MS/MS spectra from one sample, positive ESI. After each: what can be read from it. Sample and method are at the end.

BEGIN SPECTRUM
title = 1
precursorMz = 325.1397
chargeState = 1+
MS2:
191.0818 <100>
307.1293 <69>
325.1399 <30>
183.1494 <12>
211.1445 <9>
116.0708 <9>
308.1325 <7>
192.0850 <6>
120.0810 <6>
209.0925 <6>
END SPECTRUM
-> [M+H]+ of C15H20N2O6; best candidate, uncertain: Quinoxalinedione + 2Methyl +, Cc1cc2[nH]c(=O)c(=O)n(CC(O)C(O)C(O)CO)c2cc1C. Class: Diazanaphthalenes. (p = 0.55). RT 137 s.
Peaks: 116.0708 C5H10NO2+; 120.0810 C8H10N+; 191.0818 C10H11N2O2+; 209.0925 C10H13N2O3+; 211.1445 C11H19N2O2+; 307.1293 C15H19N2O5+; 325.1399 C15H21N2O6+ precursor
Chance of each structure for C15H20N2O6 [M+H]+: Quinoxalinedione + 2Methyl +, Cc1cc2[nH]c(=O)c(=O)n(CC(O)C(O)C(O)CO)c2cc1C (55%); CC1NC(=O)c2ccccc2N(CC(O)C(O)C(O)CO)C1=O (4%); Cc1cc2[nH]c(=O)c(=O)[nH]c2c(CC(O)C(O)C(O)CO)c1C (4%); something else (37%)

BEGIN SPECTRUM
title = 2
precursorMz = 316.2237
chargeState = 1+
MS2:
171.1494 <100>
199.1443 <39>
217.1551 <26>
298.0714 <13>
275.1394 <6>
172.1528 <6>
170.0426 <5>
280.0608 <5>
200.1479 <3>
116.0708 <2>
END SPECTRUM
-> [M+H]+ of C15H29N3O4; probably CC(C)C(N)C(=O)NC(C(=O)NC(C(=O)O)C(C)C)C(C)C or a near isomer. (p = 0.71). RT 135 s.
Peaks: 171.1494 C9H19N2O+; 199.1443 C10H19N2O2+; 217.1551 C10H21N2O3+
Chance of each structure for C15H29N3O4 [M+H]+: CC(C)C(N)C(=O)NC(C(=O)NC(C(=O)O)C(C)C)C(C)C (71%); something else (29%)

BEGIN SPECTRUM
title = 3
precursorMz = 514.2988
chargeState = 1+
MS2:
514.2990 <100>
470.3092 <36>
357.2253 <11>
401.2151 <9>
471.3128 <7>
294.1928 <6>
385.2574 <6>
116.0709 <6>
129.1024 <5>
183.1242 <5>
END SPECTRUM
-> Losses from the precursor: CO2 to 470.3092, C5H7NO3 to 385.2574. Fragments with one fitting formula: 129.1024 C6H13N2O+, 116.0709 C5H10NO2+. RT 134 s.

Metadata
Organism: Chitinophaga sp. OK723
Instrument: Q Exactive
Study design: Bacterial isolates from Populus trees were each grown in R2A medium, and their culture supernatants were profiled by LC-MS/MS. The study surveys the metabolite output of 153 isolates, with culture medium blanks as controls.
Medium: R2A
Extract: methanol-water (1:1)
Material: culture supernatant
Strain: Chitinophaga sp. OK723
Method: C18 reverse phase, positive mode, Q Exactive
Dataset: Populus trees 153 microbial isolates
